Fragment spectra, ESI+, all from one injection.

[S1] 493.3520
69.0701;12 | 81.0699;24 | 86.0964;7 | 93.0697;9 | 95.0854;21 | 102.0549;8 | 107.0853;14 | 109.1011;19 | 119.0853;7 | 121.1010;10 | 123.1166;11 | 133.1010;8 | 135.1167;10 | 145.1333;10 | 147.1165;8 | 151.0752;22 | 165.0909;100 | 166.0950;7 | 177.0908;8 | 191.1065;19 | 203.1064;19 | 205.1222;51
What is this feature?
Ion C29H49O6+, likely [M+H]+ of C29H48O6; structure open. Class: Prenol lipids. (p = 0.89). RT 4.8 min.
Assigned peaks: 69.0701 C5H9+ | 81.0699 C6H9+ | 93.0697 C7H9+ | 95.0854 C7H11+ | 107.0853 C8H11+ | 109.1011 C8H13+ | 119.0853 C9H11+ | 121.1010 C9H13+ | 123.1166 C9H15+ | 133.1010 C10H13+ | 135.1167 C10H15+ | 147.1165 C11H15+ | 151.0752 C9H11O2+ | 165.0909 C10H13O2+ | 177.0908 C11H13O2+ | 191.1065 C12H15O2+ | 203.1064 C13H15O2+ | 205.1222 C13H17O2+

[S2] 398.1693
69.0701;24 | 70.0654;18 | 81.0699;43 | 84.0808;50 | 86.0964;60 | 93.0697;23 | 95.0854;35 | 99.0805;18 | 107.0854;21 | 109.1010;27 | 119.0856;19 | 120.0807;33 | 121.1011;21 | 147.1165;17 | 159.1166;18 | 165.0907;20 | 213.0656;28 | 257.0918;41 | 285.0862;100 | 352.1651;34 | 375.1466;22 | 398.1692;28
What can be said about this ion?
Precursor loses CH2O2 to 352.1651. By mass alone: 159.1166 C12H15+, 147.1165 C11H15+, 121.1011 C9H13+, 120.0807 C8H10N+, 119.0856 C9H11+, 109.1010 C8H13+, 107.0854 C8H11+, 99.0805 C6H11O+, 95.0854 C7H11+, 93.0697 C7H9+, 86.0964 C5H12N+, 84.0808 C5H10N+, 81.0699 C6H9+, 70.0654 C4H8N+, 69.0701 C5H9+. Commonly read as 120.0807 (phenylalanine immonium), 86.0964 (leucine or isoleucine immonium), 84.0808 (lysine or pipecolate immonium), though other structures fit. Ranked ion formulas (unconfirmed): C21H24N3O5+ (96% of fragment height). RT 4.8 min.

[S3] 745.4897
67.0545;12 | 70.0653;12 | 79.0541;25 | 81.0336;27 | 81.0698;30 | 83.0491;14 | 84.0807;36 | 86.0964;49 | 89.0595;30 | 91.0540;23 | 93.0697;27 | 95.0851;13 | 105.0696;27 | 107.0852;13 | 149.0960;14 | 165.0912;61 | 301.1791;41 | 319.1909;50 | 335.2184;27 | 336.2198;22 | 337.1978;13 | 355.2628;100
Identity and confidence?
By mass alone: 149.0960 C10H13O+, 107.0852 C8H11+, 105.0696 C8H9+, 95.0851 C7H11+, 93.0697 C7H9+, 91.0540 C7H7+, 89.0595 C4H9O2+, 86.0964 C5H12N+, 84.0807 C5H10N+, 83.0491 C5H7O+, 81.0698 C6H9+, 81.0336 C5H5O+, 79.0541 C6H7+, 70.0653 C4H8N+, 67.0545 C5H7+. Commonly read as 91.0540 (benzyl or tropylium), 89.0595 (polyethylene glycol unit), 86.0964 (leucine or isoleucine immonium), though other structures fit. RT 4.9 min.

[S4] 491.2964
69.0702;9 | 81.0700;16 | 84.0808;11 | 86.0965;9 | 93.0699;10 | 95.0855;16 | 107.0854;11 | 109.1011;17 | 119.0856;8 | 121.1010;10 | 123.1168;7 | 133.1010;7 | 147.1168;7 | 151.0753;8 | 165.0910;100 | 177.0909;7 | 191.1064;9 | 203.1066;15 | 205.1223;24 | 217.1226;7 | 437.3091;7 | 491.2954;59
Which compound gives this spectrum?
By mass alone: 147.1168 C11H15+, 133.1010 C10H13+, 123.1168 C9H15+, 121.1010 C9H13+, 119.0856 C9H11+, 109.1011 C8H13+, 107.0854 C8H11+, 95.0855 C7H11+, 93.0699 C7H9+, 86.0965 C5H12N+, 84.0808 C5H10N+, 81.0700 C6H9+, 69.0702 C5H9+. Ranked ion formulas (unconfirmed): C23H43N2O9+ (100% of fragment height). RT 5.0 min.

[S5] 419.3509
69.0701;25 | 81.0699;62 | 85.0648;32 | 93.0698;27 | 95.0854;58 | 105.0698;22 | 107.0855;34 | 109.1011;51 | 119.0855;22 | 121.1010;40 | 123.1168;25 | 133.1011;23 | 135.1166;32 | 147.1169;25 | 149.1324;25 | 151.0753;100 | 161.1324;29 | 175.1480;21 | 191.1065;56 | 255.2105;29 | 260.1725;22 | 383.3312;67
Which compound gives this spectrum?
Precursor loses 2 H2O to 383.3312. By mass alone: 161.1324 C12H17+, 149.1324 C11H17+, 147.1169 C11H15+, 135.1166 C10H15+, 133.1011 C10H13+, 123.1168 C9H15+, 121.1010 C9H13+, 119.0855 C9H11+, 109.1011 C8H13+, 107.0855 C8H11+, 105.0698 C8H9+, 95.0854 C7H11+, 93.0698 C7H9+, 85.0648 C5H9O+, 81.0699 C6H9+, 69.0701 C5H9+. RT 5.1 min.

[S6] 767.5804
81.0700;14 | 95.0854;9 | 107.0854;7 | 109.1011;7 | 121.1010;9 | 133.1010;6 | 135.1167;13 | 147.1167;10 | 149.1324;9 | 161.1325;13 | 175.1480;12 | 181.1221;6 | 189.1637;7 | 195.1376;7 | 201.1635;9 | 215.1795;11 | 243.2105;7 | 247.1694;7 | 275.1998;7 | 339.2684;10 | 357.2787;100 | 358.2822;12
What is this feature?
Tentatively CC(CCC(=O)OC1CCC2(C)C(CCC3C2CC(O)C2(C)C(C(C)CCC(=O)O)CCC32)C1)C1CCC2C3CCC4CC(O)CCC4(C)C3CC(O)C12C or a related isomer (C48H78O7, [M+H]+). Class: Steroids and steroid derivatives. (p = 0.51). RT 5.1 min.
Assigned peaks: 81.0700 C6H9+ | 95.0854 C7H11+ | 107.0854 C8H11+ | 109.1011 C8H13+ | 121.1010 C9H13+ | 133.1010 C10H13+ | 135.1167 C10H15+ | 147.1167 C11H15+ | 149.1324 C11H17+ | 161.1325 C12H17+ | 175.1480 C13H19+ | 181.1221 C11H17O2+ | 189.1637 C14H21+ | 195.1376 C12H19O2+ | 201.1635 C15H21+ | 215.1795 C16H23+ | 243.2105 C18H27+ | 247.1694 C16H23O2+ | 275.1998 C18H27O2+ | 339.2684 C24H35O+ | 357.2787 C24H37O2+

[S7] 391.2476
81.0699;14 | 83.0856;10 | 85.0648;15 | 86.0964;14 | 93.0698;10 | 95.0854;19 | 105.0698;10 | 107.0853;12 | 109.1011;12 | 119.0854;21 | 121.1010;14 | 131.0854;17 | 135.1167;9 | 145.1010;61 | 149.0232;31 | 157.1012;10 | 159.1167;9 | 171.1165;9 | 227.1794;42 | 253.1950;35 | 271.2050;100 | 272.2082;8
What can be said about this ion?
By mass alone: 171.1165 C13H15+, 159.1167 C12H15+, 157.1012 C12H13+, 145.1010 C11H13+, 135.1167 C10H15+, 131.0854 C10H11+, 121.1010 C9H13+, 119.0854 C9H11+, 109.1011 C8H13+, 107.0853 C8H11+, 105.0698 C8H9+, 95.0854 C7H11+, 93.0698 C7H9+, 86.0964 C5H12N+, 85.0648 C5H9O+, 83.0856 C6H11+, 81.0699 C6H9+. RT 5.2 min.

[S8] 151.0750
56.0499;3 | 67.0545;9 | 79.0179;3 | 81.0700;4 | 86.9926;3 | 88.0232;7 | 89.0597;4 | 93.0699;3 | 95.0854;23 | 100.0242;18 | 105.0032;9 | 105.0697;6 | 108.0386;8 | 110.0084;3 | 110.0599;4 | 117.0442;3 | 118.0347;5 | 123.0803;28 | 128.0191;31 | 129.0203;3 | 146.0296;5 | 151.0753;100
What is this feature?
Composition C9H11O2+; not identified further. RT 5.2 min.

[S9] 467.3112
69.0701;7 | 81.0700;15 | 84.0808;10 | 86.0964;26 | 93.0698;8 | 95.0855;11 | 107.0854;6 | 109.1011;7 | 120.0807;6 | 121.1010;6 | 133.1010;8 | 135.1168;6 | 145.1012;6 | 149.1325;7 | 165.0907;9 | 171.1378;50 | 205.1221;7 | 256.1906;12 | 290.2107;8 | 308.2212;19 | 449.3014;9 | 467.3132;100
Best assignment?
Precursor loses H2O to 449.3014. Ranked ion formulas (unconfirmed): C25H43N2O6+ (100% of fragment height). Top candidate: [M+H]+ of C25H42N2O6. Assuming C25H43N2O6+: fragments: 449.3014 C25H41N2O5+, 308.2212 C18H30NO3+, 290.2107 C18H28NO2+, 256.1906 C14H26NO3+, 205.1221 C13H17O2+, 171.1378 C10H19O2+, 165.0907 C10H13O2+, 149.1325 C11H17+, 145.1012 C11H13+, 135.1168 C10H15+, 133.1010 C10H13+, 121.1010 C9H13+, 120.0807 C8H10N+, 109.1011 C8H13+, 107.0854 C8H11+, 95.0855 C7H11+, 93.0698 C7H9+, 86.0964 C5H12N+, 84.0808 C5H10N+, 81.0700 C6H9+, 69.0701 C5H9+. RT 5.2 min.

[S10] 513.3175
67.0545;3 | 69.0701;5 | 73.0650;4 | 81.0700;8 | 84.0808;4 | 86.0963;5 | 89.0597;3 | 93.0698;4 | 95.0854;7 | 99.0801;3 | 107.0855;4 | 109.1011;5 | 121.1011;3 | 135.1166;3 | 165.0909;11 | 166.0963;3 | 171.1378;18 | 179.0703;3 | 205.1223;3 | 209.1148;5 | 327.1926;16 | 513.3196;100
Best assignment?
By mass alone: 135.1166 C10H15+, 121.1011 C9H13+, 109.1011 C8H13+, 107.0855 C8H11+, 95.0854 C7H11+, 93.0698 C7H9+, 89.0597 C4H9O2+, 86.0963 C5H12N+, 84.0808 C5H10N+, 81.0700 C6H9+, 73.0650 C4H9O+, 69.0701 C5H9+, 67.0545 C5H7+. Commonly read as 89.0597 (polyethylene glycol unit), 86.0963 (leucine or isoleucine immonium), 84.0808 (lysine or pipecolate immonium), though other structures fit. Ranked ion formulas (unconfirmed): C26H45N2O8+ (91% of fragment height). RT 5.2 min.

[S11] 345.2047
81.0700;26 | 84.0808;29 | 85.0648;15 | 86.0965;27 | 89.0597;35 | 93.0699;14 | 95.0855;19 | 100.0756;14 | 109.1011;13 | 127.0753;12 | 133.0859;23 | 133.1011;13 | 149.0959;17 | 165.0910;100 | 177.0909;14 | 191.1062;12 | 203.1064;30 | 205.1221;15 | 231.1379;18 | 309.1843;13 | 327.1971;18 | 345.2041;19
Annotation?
Precursor loses 2 H2O to 309.1843. By mass alone: 149.0959 C10H13O+, 133.1011 C10H13+, 133.0859 C6H13O3+, 127.0753 C7H11O2+, 109.1011 C8H13+, 100.0756 C5H10NO+, 95.0855 C7H11+, 93.0699 C7H9+, 89.0597 C4H9O2+, 86.0965 C5H12N+, 85.0648 C5H9O+, 84.0808 C5H10N+, 81.0700 C6H9+. Commonly read as 133.0859 (polyethylene glycol unit), 89.0597 (polyethylene glycol unit), 86.0965 (leucine or isoleucine immonium), though other structures fit. Ranked ion formulas (unconfirmed): C15H30N4O3P+ (95% of fragment height). RT 5.2 min.

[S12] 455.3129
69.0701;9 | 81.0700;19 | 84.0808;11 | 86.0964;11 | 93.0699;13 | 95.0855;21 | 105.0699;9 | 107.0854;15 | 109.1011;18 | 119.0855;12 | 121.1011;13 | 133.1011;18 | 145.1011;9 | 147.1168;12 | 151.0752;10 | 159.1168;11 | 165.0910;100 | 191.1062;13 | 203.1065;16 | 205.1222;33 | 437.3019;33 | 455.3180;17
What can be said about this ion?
Precursor loses H2O to 437.3019. By mass alone: 159.1168 C12H15+, 147.1168 C11H15+, 145.1011 C11H13+, 133.1011 C10H13+, 121.1011 C9H13+, 119.0855 C9H11+, 109.1011 C8H13+, 107.0854 C8H11+, 105.0699 C8H9+, 95.0855 C7H11+, 93.0699 C7H9+, 86.0964 C5H12N+, 84.0808 C5H10N+, 81.0700 C6H9+, 69.0701 C5H9+. Ranked ion formulas (unconfirmed): C24H43N2O6+ (100% of fragment height). RT 5.2 min.

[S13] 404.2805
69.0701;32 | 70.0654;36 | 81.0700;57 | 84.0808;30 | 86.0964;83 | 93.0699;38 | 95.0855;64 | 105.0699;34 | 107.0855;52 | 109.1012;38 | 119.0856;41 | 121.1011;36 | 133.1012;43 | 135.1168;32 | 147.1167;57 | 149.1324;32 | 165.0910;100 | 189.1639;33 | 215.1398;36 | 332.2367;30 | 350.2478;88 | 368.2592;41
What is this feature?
Ion C24H38NO4+, likely [M+H]+ of C24H37NO4; structure open. A better scan would help confirm this. (p = 0.71). RT 5.3 min.
Possible structures (probability): Bufalin, CC12CCC(O)CC1CCC1C2CCC2(C)C(c3ccc(=O)oc3)CCC12O as [M+NH4]+ (0.14) | CC(CCC(=O)O)C1CCC2C3CCC4CC(=O)CCC4(C)C3CC(=O)NC12C as [M+H]+ (0.04) | none of these (0.82)
Assigned peaks: 69.0701 C5H9+ | 70.0654 C4H8N+ | 81.0700 C6H9+ | 84.0808 C5H10N+ | 86.0964 C5H12N+ | 93.0699 C7H9+ | 95.0855 C7H11+ | 105.0699 C8H9+ | 107.0855 C8H11+ | 109.1012 C8H13+ | 119.0856 C9H11+ | 121.1011 C9H13+ | 133.1012 C10H13+ | 135.1168 C10H15+ | 147.1167 C11H15+ | 149.1324 C11H17+ | 165.0910 C10H13O2+ | 189.1639 C14H21+ | 332.2367 C24H30N+ | 350.2478 C24H32NO+ | 368.2592 C24H34NO2+

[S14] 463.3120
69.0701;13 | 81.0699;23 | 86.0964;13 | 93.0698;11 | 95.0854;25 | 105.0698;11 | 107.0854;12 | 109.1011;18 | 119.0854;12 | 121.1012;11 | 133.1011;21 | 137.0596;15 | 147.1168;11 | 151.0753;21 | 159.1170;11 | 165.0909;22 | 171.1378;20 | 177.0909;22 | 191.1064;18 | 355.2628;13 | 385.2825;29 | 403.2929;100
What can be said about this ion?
Precursor loses C2H4O2 to 403.2929. By mass alone: 159.1170 C12H15+, 147.1168 C11H15+, 133.1011 C10H13+, 121.1012 C9H13+, 119.0854 C9H11+, 109.1011 C8H13+, 107.0854 C8H11+, 105.0698 C8H9+, 95.0854 C7H11+, 93.0698 C7H9+, 86.0964 C5H12N+, 81.0699 C6H9+, 69.0701 C5H9+. Ranked ion formulas (unconfirmed): C21H43N4O7+ (96% of fragment height). RT 5.3 min.

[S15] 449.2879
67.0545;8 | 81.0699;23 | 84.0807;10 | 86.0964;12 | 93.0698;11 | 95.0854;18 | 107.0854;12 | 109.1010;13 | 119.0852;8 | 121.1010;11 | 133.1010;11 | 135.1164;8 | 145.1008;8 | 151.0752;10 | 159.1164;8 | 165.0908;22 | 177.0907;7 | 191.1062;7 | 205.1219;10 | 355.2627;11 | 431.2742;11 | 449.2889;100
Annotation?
By mass alone: 159.1164 C12H15+, 145.1008 C11H13+, 135.1164 C10H15+, 133.1010 C10H13+, 121.1010 C9H13+, 119.0852 C9H11+, 109.1010 C8H13+, 107.0854 C8H11+, 95.0854 C7H11+, 93.0698 C7H9+, 86.0964 C5H12N+, 84.0807 C5H10N+, 81.0699 C6H9+, 67.0545 C5H7+. Commonly read as 86.0964 (leucine or isoleucine immonium), 84.0807 (lysine or pipecolate immonium), though other structures fit. RT 5.3 min.

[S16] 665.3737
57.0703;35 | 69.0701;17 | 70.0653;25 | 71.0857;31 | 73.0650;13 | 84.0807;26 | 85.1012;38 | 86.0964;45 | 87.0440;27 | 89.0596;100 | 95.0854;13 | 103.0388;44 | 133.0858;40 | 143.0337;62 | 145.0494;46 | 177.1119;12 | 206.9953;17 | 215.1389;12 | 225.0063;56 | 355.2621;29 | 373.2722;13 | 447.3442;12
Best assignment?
By mass alone: 133.0858 C6H13O3+, 103.0388 C4H7O3+, 95.0854 C7H11+, 89.0596 C4H9O2+, 87.0440 C4H7O2+, 86.0964 C5H12N+, 85.1012 C6H13+, 84.0807 C5H10N+, 73.0650 C4H9O+, 71.0857 C5H11+, 70.0653 C4H8N+, 69.0701 C5H9+, 57.0703 C4H9+. Commonly read as 133.0858 (polyethylene glycol unit), 89.0596 (polyethylene glycol unit), 86.0964 (leucine or isoleucine immonium), though other structures fit. RT 5.3 min.

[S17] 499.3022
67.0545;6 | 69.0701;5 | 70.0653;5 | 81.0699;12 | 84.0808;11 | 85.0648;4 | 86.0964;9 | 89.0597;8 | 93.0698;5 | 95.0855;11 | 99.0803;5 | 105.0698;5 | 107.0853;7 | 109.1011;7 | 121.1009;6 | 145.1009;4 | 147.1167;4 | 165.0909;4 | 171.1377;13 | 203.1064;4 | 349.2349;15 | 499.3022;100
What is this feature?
By mass alone: 147.1167 C11H15+, 145.1009 C11H13+, 121.1009 C9H13+, 109.1011 C8H13+, 107.0853 C8H11+, 105.0698 C8H9+, 99.0803 C6H11O+, 95.0855 C7H11+, 93.0698 C7H9+, 89.0597 C4H9O2+, 86.0964 C5H12N+, 85.0648 C5H9O+, 84.0808 C5H10N+, 81.0699 C6H9+, 70.0653 C4H8N+, 69.0701 C5H9+, 67.0545 C5H7+. Commonly read as 89.0597 (polyethylene glycol unit), 86.0964 (leucine or isoleucine immonium), 84.0808 (lysine or pipecolate immonium), though other structures fit. RT 5.3 min.

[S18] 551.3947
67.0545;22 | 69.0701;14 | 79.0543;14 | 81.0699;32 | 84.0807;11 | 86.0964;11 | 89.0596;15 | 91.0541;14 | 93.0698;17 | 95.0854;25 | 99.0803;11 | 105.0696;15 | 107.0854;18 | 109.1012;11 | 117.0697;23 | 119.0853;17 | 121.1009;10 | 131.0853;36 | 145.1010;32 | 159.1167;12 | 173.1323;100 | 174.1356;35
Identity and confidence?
By mass alone: 173.1323 C13H17+, 159.1167 C12H15+, 145.1010 C11H13+, 131.0853 C10H11+, 121.1009 C9H13+, 119.0853 C9H11+, 117.0697 C9H9+, 109.1012 C8H13+, 107.0854 C8H11+, 105.0696 C8H9+, 99.0803 C6H11O+, 95.0854 C7H11+, 93.0698 C7H9+, 91.0541 C7H7+, 89.0596 C4H9O2+, 86.0964 C5H12N+, 84.0807 C5H10N+, 81.0699 C6H9+, 79.0543 C6H7+, 69.0701 C5H9+, 67.0545 C5H7+. RT 5.3 min.

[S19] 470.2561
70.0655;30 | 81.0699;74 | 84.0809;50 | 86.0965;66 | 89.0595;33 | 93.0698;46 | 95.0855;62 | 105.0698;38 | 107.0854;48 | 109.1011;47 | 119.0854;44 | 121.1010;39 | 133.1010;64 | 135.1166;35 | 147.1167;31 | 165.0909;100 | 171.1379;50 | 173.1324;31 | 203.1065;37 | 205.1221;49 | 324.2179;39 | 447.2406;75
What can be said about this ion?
By mass alone: 173.1324 C13H17+, 171.1379 C10H19O2+, 147.1167 C11H15+, 135.1166 C10H15+, 133.1010 C10H13+, 121.1010 C9H13+, 119.0854 C9H11+, 109.1011 C8H13+, 107.0854 C8H11+, 105.0698 C8H9+, 95.0855 C7H11+, 93.0698 C7H9+, 89.0595 C4H9O2+, 86.0965 C5H12N+, 84.0809 C5H10N+, 81.0699 C6H9+, 70.0655 C4H8N+. Commonly read as 89.0595 (polyethylene glycol unit), 86.0965 (leucine or isoleucine immonium), 84.0809 (lysine or pipecolate immonium), though other structures fit. RT 5.3 min.

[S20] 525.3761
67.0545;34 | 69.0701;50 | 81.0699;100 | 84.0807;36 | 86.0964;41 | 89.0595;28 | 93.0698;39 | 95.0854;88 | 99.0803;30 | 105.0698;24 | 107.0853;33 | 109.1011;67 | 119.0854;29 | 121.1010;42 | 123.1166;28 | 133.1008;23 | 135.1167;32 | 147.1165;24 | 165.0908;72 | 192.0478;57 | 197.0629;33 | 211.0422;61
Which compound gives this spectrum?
By mass alone: 147.1165 C11H15+, 135.1167 C10H15+, 133.1008 C10H13+, 123.1166 C9H15+, 121.1010 C9H13+, 119.0854 C9H11+, 109.1011 C8H13+, 107.0853 C8H11+, 105.0698 C8H9+, 99.0803 C6H11O+, 95.0854 C7H11+, 93.0698 C7H9+, 89.0595 C4H9O2+, 86.0964 C5H12N+, 84.0807 C5H10N+, 81.0699 C6H9+, 69.0701 C5H9+, 67.0545 C5H7+. Commonly read as 89.0595 (polyethylene glycol unit), 86.0964 (leucine or isoleucine immonium), 84.0807 (lysine or pipecolate immonium), though other structures fit. RT 5.3 min.

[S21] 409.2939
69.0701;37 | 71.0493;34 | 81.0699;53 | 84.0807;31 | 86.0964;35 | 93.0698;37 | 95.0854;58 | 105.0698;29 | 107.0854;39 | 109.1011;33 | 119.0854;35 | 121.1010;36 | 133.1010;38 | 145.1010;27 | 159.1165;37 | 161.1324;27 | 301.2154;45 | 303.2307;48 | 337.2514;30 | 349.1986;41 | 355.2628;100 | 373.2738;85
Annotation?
Precursor loses 2 H2O to 373.2738, 3 H2O to 355.2628. By mass alone: 161.1324 C12H17+, 159.1165 C12H15+, 145.1010 C11H13+, 133.1010 C10H13+, 121.1010 C9H13+, 119.0854 C9H11+, 109.1011 C8H13+, 107.0854 C8H11+, 105.0698 C8H9+, 95.0854 C7H11+, 93.0698 C7H9+, 86.0964 C5H12N+, 84.0807 C5H10N+, 81.0699 C6H9+, 71.0493 C4H7O+, 69.0701 C5H9+. Commonly read as 86.0964 (leucine or isoleucine immonium), 84.0807 (lysine or pipecolate immonium), though other structures fit. RT 5.3 min.

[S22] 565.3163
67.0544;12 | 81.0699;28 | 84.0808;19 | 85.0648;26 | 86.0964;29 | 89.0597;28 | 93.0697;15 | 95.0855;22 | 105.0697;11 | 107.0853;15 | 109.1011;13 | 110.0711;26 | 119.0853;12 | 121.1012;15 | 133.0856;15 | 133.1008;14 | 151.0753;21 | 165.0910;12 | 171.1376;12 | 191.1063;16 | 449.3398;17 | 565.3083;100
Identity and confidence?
By mass alone: 133.1008 C10H13+, 121.1012 C9H13+, 119.0853 C9H11+, 110.0711 C5H8N3+, 109.1011 C8H13+, 107.0853 C8H11+, 105.0697 C8H9+, 95.0855 C7H11+, 93.0697 C7H9+, 89.0597 C4H9O2+, 86.0964 C5H12N+, 85.0648 C5H9O+, 84.0808 C5H10N+, 81.0699 C6H9+, 67.0544 C5H7+. Commonly read as 110.0711 (histidine immonium), 89.0597 (polyethylene glycol unit), 86.0964 (leucine or isoleucine immonium), though other structures fit. RT 5.4 min.

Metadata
Sample origin: Homo sapiens
Instrument: Q Exactive
Study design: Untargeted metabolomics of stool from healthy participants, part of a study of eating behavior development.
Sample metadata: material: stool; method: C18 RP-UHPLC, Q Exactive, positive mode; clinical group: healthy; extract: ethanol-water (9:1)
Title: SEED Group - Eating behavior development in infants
